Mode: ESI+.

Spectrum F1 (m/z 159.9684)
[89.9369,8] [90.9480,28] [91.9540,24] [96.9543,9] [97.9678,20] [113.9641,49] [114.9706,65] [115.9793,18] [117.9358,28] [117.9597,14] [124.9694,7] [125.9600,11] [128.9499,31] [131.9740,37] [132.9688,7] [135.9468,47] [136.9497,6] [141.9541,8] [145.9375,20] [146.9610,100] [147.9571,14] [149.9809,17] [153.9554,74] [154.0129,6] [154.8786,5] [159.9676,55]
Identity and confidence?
Likely inorganic or metal-containing ion. RT 674 s.

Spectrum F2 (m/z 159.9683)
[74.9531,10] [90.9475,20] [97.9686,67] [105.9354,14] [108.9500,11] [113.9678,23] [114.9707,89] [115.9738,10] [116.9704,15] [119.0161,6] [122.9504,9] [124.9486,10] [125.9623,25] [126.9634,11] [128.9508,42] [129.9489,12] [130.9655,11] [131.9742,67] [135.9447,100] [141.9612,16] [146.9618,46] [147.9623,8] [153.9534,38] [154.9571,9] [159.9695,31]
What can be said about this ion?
Likely inorganic or metal-containing ion. RT 675 s.

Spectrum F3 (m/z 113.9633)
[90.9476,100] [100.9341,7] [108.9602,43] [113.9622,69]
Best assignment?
Likely iron adduct ion: FeC2H4NO+. A better scan would help confirm this. RT 685 s.

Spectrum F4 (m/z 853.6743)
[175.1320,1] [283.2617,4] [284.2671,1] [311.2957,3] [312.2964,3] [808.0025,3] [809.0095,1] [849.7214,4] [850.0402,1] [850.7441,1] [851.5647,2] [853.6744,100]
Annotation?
Ion formula C48H94NaO10+; adduct and structure open. Another ion of the same compound would help confirm this. RT 709 s.

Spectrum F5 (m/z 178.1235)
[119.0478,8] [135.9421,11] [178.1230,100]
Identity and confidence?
Ion formula probably C11H16NO+. A better scan would help confirm this. RT 737 s.

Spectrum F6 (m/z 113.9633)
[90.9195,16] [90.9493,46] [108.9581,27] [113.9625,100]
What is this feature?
Likely iron adduct ion: FeC2H4NO+. A better scan would help confirm this. RT 751 s.

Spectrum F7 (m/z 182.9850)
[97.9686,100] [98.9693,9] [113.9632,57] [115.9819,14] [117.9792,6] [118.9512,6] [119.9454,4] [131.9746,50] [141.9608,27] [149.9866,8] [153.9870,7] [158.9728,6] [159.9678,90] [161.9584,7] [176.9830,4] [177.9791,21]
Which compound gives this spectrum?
Likely inorganic or metal-containing ion. RT 755 s.

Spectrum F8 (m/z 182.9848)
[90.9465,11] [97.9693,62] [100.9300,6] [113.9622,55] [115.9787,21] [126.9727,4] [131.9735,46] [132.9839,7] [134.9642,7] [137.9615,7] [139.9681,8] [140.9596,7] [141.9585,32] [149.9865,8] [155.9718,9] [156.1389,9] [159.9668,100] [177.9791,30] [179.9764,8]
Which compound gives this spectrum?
Likely inorganic or metal-containing ion. RT 756 s.

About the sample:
Sample origin: Homo sapiens
MS platform: maXis
Material: feces (swab extract)
Extract: 90% ethanol-water
Title: AMG Veg 500 09222016
Tags: fecal, American Gut, plant eaters
Accession: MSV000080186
